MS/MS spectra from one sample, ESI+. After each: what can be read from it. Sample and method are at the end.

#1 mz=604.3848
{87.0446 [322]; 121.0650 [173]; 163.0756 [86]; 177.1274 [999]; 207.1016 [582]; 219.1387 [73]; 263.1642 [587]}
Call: [M+NH4]+ of C34H50O8; best candidate, uncertain: Cc1cc(CCC(=O)OCCOCCOCCOC(=O)CCc2cc(C)c(O)c(C(C)(C)C)c2)cc(C(C)(C)C)c1O. Class: Benzene and substituted derivatives. Estimated probability 0.66. RT = 8.7 min.
Fragment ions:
  m/z 87.0446 C4H7O2+
  m/z 121.0650 C8H9O+
  m/z 163.0756 C10H11O2+
  m/z 177.1274 C12H17O+
  m/z 207.1016 C12H15O3+
  m/z 219.1387 C14H19O2+
  m/z 263.1642 C16H23O3+
Ranked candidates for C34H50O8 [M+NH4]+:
  Cc1cc(CCC(=O)OCCOCCOCCOC(=O)CCc2cc(C)c(O)c(C(C)(C)C)c2)cc(C(C)(C)C)c1O (0.66)
  other (0.34)

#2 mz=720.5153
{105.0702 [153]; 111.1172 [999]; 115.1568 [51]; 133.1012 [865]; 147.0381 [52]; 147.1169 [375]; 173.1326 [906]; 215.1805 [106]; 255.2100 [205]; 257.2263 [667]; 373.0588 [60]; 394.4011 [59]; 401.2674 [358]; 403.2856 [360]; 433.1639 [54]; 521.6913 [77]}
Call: By mass alone: 173.1326 C13H17+, 147.1169 C11H15+, 133.1012 C10H13+, 111.1172 C8H15+, 105.0702 C8H9+. Candidate ion formulas, none certain: C40H70N3O8+ (score 0.22, explains 80%). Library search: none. RT = 8.7 min

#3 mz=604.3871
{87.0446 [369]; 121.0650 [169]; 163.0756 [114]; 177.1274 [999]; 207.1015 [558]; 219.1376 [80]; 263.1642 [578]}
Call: [M+NH4]+ of C34H50O8; best candidate, uncertain: Cc1cc(CCC(=O)OCCOCCOCCOC(=O)CCc2cc(C)c(O)c(C(C)(C)C)c2)cc(C(C)(C)C)c1O. Class: Benzene and substituted derivatives. Estimated probability 0.66. RT = 8.8 min.
Fragment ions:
  m/z 87.0446 C4H7O2+
  m/z 121.0650 C8H9O+
  m/z 163.0756 C10H11O2+
  m/z 177.1274 C12H17O+
  m/z 207.1015 C12H15O3+
  m/z 263.1642 C16H23O3+
Ranked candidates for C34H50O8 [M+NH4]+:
  Cc1cc(CCC(=O)OCCOCCOCCOC(=O)CCc2cc(C)c(O)c(C(C)(C)C)c2)cc(C(C)(C)C)c1O (0.66)
  other (0.34)

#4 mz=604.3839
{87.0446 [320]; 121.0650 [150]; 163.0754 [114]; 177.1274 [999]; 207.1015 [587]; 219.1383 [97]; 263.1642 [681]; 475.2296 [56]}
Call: [M+NH4]+ of C34H50O8; best candidate, uncertain: Cc1cc(CCC(=O)OCCOCCOCCOC(=O)CCc2cc(C)c(O)c(C(C)(C)C)c2)cc(C(C)(C)C)c1O. Class: Benzene and substituted derivatives. Estimated probability 0.66. RT = 8.8 min.
Fragment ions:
  m/z 87.0446 C4H7O2+
  m/z 121.0650 C8H9O+
  m/z 163.0754 C10H11O2+
  m/z 177.1274 C12H17O+
  m/z 207.1015 C12H15O3+
  m/z 219.1383 C14H19O2+
  m/z 263.1642 C16H23O3+
Ranked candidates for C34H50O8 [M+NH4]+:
  Cc1cc(CCC(=O)OCCOCCOCCOC(=O)CCc2cc(C)c(O)c(C(C)(C)C)c2)cc(C(C)(C)C)c1O (0.66)
  other (0.34)

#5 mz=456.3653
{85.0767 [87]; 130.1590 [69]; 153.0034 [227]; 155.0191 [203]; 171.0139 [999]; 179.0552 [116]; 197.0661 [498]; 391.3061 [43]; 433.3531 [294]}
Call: By mass alone: 130.1590 C8H20N+, 85.0767 C4H9N2+. No confident formula. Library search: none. RT = 8.8 min

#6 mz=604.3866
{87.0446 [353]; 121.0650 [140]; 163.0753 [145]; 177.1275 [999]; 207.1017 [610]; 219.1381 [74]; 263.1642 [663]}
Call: [M+NH4]+ of C34H50O8; best candidate, uncertain: Cc1cc(CCC(=O)OCCOCCOCCOC(=O)CCc2cc(C)c(O)c(C(C)(C)C)c2)cc(C(C)(C)C)c1O. Class: Benzene and substituted derivatives. Estimated probability 0.66. RT = 8.9 min.
Fragment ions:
  m/z 87.0446 C4H7O2+
  m/z 121.0650 C8H9O+
  m/z 163.0753 C10H11O2+
  m/z 177.1275 C12H17O+
  m/z 207.1017 C12H15O3+
  m/z 219.1381 C14H19O2+
  m/z 263.1642 C16H23O3+
Ranked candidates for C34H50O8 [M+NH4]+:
  Cc1cc(CCC(=O)OCCOCCOCCOC(=O)CCc2cc(C)c(O)c(C(C)(C)C)c2)cc(C(C)(C)C)c1O (0.66)
  other (0.34)

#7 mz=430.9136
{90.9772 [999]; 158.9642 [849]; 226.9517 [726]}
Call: Probably not a sample metabolite as such: salt cluster ion, C6H6O12Na7+. Estimated probability 0.84. RT = 8.9 min

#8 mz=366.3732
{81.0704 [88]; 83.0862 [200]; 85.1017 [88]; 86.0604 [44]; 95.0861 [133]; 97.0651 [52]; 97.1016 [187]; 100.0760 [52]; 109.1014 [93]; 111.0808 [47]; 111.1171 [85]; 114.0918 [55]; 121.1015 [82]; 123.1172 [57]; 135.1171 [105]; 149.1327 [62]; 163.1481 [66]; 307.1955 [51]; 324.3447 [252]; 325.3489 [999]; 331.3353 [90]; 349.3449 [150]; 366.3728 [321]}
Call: Ion formula C24H48NO+; adduct and structure open. RT = 8.9 min

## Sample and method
Acquired on: Q-Exactive
Run type: pooled QC
Project: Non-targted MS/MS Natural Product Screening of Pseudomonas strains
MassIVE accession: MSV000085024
